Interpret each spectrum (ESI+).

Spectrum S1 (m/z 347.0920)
194.0116 7
251.0985 6
273.0333 6
283.0802 16
285.1081 6
301.0851 38 C20H13O3+ (CH2O2 lost)
305.1022 9
309.0962 7
317.0694 15
319.0952 100 C20H15O4+ (CO lost)
320.1085 7
321.1276 14
322.1330 7
332.2419 9
Interpretation: Best ion formula, uncertain: C21H15O5+. A better scan would help confirm this. RT = 3.2 min

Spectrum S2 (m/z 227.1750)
172.1560 19
182.1544 69 C11H20NO+ (CH3NO lost)
183.1523 12
184.7922 7
199.1803 100 C11H23N2O+ (CO lost)
200.1829 35
209.1027 15
209.1672 35
210.1474 76
211.1514 9
227.1790 41
Interpretation: Ion C12H23N2O2+, likely [M+H]+ of C12H22N2O2; structure open. Class: Carboxylic acids and derivatives. RT = 3.3 min.
Candidates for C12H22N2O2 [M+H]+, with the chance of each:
- Cyclo(L-leucyl-leucyl), CC(C)CC1NC(=O)C(CC(C)C)NC1=O, p=0.15
- 1,4-diazacyclotetradecane-2,3-dione, O=C1NCCCCCCCCCCNC1=O, p=0.11
- cyclo(L-isoleucyl-isoleucyl), CCC(C)C1NC(=O)C(C(C)CC)NC1=O, p=0.04
- Cyclo-(Leu-Ile), CCC(C)C1N=C(O)C(CC(C)C)N=C1O, p=0.03
- none of these, p=0.67

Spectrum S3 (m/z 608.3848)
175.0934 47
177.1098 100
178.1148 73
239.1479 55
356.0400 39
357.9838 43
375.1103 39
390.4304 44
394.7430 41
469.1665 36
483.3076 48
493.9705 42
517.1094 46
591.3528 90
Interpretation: Best ion formula, uncertain: C26H58NO14+. A better scan would help confirm this. Much of the strong signal is not assigned to this ion. RT = 3.4 min

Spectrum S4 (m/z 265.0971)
178.0652 7 C13H8N+ (C3H5NO2 lost)
194.0831 7
205.0812 7
206.0845 100 C14H10N2+•
207.0917 27 C14H11N2+ (C2H2O2 lost)
207.1552 8
208.0935 8
218.0813 8
219.0933 18
220.0981 7
231.0524 8
247.0854 67 C16H11N2O+ (H2O lost)
248.0923 33
265.0958 73 precursor
Interpretation: Ion C16H13N2O2+, likely [M+H]+ of C16H12N2O2; structure open. A better scan would help confirm this. RT = 3.4 min.
Candidates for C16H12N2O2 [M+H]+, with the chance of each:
- [2-(9H-pyrido[3,4-b]indol-1-yl)furan-3-yl]methanol, OCc1ccoc1-c1nccc2c1[nH]c1ccccc12, p=0.20
- Perlolyrine, OCc1ccc(-c2nccc3c2[nH]c2ccccc23)o1, p=0.20
- OCc1ccc(-c2nccc3[nH]c4ccccc4c23)o1, p=0.06
- none of these, p=0.54

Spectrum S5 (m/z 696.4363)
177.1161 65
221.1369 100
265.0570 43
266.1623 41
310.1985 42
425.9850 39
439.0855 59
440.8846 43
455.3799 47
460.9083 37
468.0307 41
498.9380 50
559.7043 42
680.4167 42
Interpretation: Best ion formula, uncertain: C30H66NO16+. A better scan would help confirm this. Much of the strong signal is not assigned to this ion. RT = 3.5 min

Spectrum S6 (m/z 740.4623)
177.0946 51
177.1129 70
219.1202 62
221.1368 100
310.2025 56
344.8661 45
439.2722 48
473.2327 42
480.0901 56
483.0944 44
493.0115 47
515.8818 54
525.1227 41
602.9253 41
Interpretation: Best ion formula, uncertain: C32H70NO17+. A better scan would help confirm this. Much of the strong signal is not assigned to this ion. RT = 3.6 min

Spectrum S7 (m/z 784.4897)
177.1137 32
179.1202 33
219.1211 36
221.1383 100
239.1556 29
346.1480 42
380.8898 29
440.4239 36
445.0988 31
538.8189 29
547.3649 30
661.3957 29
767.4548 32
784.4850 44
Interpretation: Best ion formula, uncertain: C34H74NO18+. A better scan would help confirm this. Much of the strong signal is not assigned to this ion. RT = 3.6 min

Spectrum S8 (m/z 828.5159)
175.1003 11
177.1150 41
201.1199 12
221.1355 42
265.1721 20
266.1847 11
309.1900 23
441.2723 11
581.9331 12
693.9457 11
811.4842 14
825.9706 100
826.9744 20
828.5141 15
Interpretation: Best ion formula, uncertain: C36H78NO19+. A better scan would help confirm this. Much of the strong signal is not assigned to this ion. RT = 3.7 min

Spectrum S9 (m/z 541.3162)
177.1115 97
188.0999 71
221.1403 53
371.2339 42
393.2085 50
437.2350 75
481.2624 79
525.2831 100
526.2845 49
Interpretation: Best ion formula, uncertain: C30H46NaO7+. Another ion of the same compound would help confirm this. RT = 4.3 min

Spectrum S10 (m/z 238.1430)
178.1217 100 C11H16NO+ (C2H4O2 lost)
179.1265 11
238.1428 22 precursor
Interpretation: Best ion formula, uncertain: C13H20NO3+. RT = 5.0 min

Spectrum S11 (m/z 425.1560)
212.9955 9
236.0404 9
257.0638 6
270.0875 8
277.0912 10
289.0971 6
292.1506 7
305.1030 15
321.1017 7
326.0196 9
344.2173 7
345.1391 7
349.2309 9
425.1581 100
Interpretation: Best ion formula, uncertain: C22H26NaO7+. RT = 5.1 min

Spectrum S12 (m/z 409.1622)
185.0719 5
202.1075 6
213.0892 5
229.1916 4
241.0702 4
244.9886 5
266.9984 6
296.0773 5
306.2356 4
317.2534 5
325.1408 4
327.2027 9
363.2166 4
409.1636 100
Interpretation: Best ion formula, uncertain: C22H26NaO6+. Another ion of the same compound would help confirm this. RT = 5.1 min

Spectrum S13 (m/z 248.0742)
173.0222 6
174.0373 23 C10H8NS+ (C3H6O2 lost)
175.0442 24 C10H9NS+•
186.0399 3
187.0455 11 C11H9NS+•
188.0478 9
200.0574 10
202.0688 100 C12H12NS+ (CH2O2 lost)
203.0698 26
204.0665 4
212.0508 5
230.0615 5
232.0596 4
246.1595 4
Interpretation: Ion C13H14NO2S+, likely [M+H]+ of C13H13NO2S; structure open. A better scan would help confirm this. RT = 5.1 min.
Candidates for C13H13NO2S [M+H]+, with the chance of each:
- 2-(4-methylquinolin-2-yl)sulfanylpropanoic acid, Cc1cc(SC(C)C(=O)O)nc2ccccc12, p=0.20
- none of these, p=0.80

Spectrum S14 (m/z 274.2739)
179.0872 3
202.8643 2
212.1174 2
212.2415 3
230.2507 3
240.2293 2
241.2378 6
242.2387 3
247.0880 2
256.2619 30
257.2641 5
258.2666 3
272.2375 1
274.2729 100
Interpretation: Composition C16H36NO2+; not identified further. A better scan would help confirm this. RT = 5.3 min

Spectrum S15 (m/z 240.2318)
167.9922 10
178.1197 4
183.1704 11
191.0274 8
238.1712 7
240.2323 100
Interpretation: Best ion formula, uncertain: C15H30NO+. A better scan would help confirm this. RT = 5.3 min

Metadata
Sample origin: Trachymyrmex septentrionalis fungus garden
Acquired on: maXis
Sample: method: C18 reversed phase, ESI, maXis Q-TOF; material: fungus garden; extract: dichloromethane/methanol
Dataset: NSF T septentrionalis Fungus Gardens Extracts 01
